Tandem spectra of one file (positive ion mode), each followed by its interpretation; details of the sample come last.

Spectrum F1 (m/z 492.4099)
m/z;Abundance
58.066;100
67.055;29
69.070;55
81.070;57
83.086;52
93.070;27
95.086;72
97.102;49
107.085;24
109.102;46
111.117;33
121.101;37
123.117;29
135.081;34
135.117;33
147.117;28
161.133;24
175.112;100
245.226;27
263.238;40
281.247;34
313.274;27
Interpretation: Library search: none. No confident formula. Small ions: 161.133 C12H17+, 147.117 C11H15+, 135.117 C10H15+, 135.081 C9H11O+, 123.117 C9H15+, 121.101 C9H13+, 111.117 C8H15+, 109.102 C8H13+, 107.085 C8H11+, 97.102 C7H13+, 95.086 C7H11+, 93.070 C7H9+, 83.086 C6H11+, 81.070 C6H9+, 69.070 C5H9+, 67.055 C5H7+, 58.066 C3H8N+. Eluted at 5.1 min.

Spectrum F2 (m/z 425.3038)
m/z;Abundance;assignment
81.070;11;C6H9+
95.086;16;C7H11+
107.086;13;C8H11+
109.101;10;C8H13+
119.086;11;C9H11+
121.101;10;C9H13+
133.101;10;C10H13+
145.101;11;C11H13+
147.117;14;C11H15+
159.117;30;C12H15+
161.133;15;C12H17+
163.148;14;C12H19+
173.133;9;C13H17+
175.148;13;C13H19+
185.132;9;C14H17+
213.164;14;C16H21+
337.252;9;C24H33O+ (C4H8O2 lost)
353.248;19;C24H33O2+ (C4H8O lost)
355.263;100;C24H35O2+ (C4H6O lost)
371.258;53;C24H35O3+ (C4H6 lost)
372.262;21;
373.274;78;C24H37O3+ (C4H4 lost)
Interpretation: Best ion formula, uncertain: C28H41O3+. (p = 0.74). Eluted at 4.3 min.
Possible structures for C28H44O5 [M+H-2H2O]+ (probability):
  CC(CCC(=O)OCC=CCO)C1CCC2C3CC(=O)C4CC(O)CCC4(C)C3CCC12C: 0.13
  CC(CCC(=O)OCC#CCO)C1CCC2C3C(O)CC4CC(O)CCC4(C)C3CCC12C (in silico): 0.03
  other: 0.84

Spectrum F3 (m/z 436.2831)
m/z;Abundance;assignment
81.070;70;C6H9+
93.070;61;C7H9+
95.086;100;C7H11+
107.086;77;C8H11+
109.101;84;C8H13+
111.080;41;C7H11O+
119.085;68;C9H11+
121.101;94;C9H13+
133.101;59;C10H13+
135.117;42;C10H15+
145.102;58;C11H13+
147.117;77;C11H15+
149.096;70;C10H13O+
149.133;69;C11H17+
159.117;79;C12H15+
161.133;80;C12H17+
165.091;64;C10H13O2+
173.133;61;C13H17+
175.148;50;C13H19+
189.164;58;C14H21+
201.164;60;C15H21+
203.144;47;C14H19O+
Interpretation: Best ion formula, uncertain: C21H43NO6P+. This ion alone may not settle the call. (p = 0.84). Eluted at 5.1 min.

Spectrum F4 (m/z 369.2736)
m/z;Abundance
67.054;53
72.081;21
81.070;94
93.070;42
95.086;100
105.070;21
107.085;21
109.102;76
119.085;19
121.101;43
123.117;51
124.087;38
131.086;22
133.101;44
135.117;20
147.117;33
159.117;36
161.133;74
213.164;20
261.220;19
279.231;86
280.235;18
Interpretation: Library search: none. Formula candidates: C20H37N2O4+, score 0.35. Small ions: 161.133 C12H17+, 159.117 C12H15+, 147.117 C11H15+, 135.117 C10H15+, 133.101 C10H13+, 131.086 C10H11+, 124.087 C6H10N3+, 123.117 C9H15+, 121.101 C9H13+, 119.085 C9H11+, 109.102 C8H13+, 107.085 C8H11+, 105.070 C8H9+, 95.086 C7H11+, 93.070 C7H9+, 81.070 C6H9+, 72.081 C4H10N+, 67.054 C5H7+. Eluted at 4.6 min.

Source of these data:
Source: Mus musculus
Mass spectrometer: Q Exactive
Preparation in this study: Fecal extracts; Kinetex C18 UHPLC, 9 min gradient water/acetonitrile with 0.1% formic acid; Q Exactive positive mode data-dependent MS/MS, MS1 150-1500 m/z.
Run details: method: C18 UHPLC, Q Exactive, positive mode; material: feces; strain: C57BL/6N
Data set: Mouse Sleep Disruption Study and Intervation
Keywords: Sleep Disruption
MassIVE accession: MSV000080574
